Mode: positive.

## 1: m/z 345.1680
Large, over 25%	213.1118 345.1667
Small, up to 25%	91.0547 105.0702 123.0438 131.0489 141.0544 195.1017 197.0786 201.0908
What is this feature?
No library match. No confident formula. Low-mass fragments fit 105.0702 C8H9+, 91.0547 C7H7+. Possible markers: 91.0547 (benzyl or tropylium). Retention 3.0 min.

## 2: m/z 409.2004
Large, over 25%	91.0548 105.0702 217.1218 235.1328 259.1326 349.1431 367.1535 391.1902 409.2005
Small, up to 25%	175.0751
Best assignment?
Ion C25H29O5+, likely [M+H]+ of C25H28O5; structure open. Retention 2.9 min.

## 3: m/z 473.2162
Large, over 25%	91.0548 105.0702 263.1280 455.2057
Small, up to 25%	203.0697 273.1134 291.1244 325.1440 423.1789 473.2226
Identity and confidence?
Ion C26H33O8+, likely [M+H]+ of C26H32O8; structure open. Retention 2.9 min.
Fragment ions: m/z 91.0548 C7H7+; m/z 105.0702 C8H9+; m/z 263.1280 C15H19O4+; m/z 273.1134 C16H17O4+; m/z 291.1244 C16H19O5+; m/z 325.1440 C20H21O4+; m/z 473.2226 C26H33O8+ (precursor)

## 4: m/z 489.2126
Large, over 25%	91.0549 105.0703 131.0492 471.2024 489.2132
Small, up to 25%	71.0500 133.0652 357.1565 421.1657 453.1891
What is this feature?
Tentative composition C26H33O9+. Retention 2.9 min.
Fragment ions: m/z 71.0500 C4H7O+; m/z 91.0549 C7H7+; m/z 105.0703 C8H9+; m/z 131.0492 C9H7O+; m/z 133.0652 C9H9O+; m/z 357.1565 C17H25O8+; m/z 421.1657 C25H25O6+; m/z 471.2024 C26H31O8+; m/z 489.2132 C26H33O9+ (precursor)

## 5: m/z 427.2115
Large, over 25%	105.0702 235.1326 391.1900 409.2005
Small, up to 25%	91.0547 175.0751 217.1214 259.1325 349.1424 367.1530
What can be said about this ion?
Ion formula C25H31O6+; adduct and structure open. A better scan would help confirm this. Retention 2.9 min.

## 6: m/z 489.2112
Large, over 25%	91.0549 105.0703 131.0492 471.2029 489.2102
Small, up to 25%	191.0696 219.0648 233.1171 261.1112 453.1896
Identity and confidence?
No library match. Ranked ion formulas (unconfirmed): C25H30N4NaO5+ (94% of fragment height). Losses from the precursor: H2O to 471.2029. Low-mass fragments fit 105.0703 C8H9+, 91.0549 C7H7+. Possible markers: 91.0549 (benzyl or tropylium). Retention 3.0 min.

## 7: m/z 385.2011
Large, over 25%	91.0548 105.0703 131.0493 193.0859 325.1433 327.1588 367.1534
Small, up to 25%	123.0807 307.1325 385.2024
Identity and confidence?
Tentative composition C23H29O5+. Retention 2.9 min.
Fragment ions: m/z 91.0548 C7H7+; m/z 105.0703 C8H9+; m/z 123.0807 C8H11O+; m/z 131.0493 C9H7O+; m/z 193.0859 C11H13O3+; m/z 385.2024 C23H29O5+ (precursor)

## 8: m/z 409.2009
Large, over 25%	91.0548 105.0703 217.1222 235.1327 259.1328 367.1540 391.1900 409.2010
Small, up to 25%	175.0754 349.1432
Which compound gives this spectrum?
Ion C25H29O5+, likely [M+H]+ of C25H28O5; structure open. Retention 3.0 min.
Fragment ions: m/z 91.0548 C7H7+; m/z 105.0703 C8H9+; m/z 175.0754 C11H11O2+; m/z 217.1222 C14H17O2+; m/z 367.1540 C22H23O5+; m/z 409.2010 C25H29O5+ (precursor)

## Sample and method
Species: Secamone ligustrifolia
Acquired on: Q Exactive
Material: leaves
Method: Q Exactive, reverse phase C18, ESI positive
Extract: ethyl acetate (100%)
Project: sdiv ecometabolomics toydataset
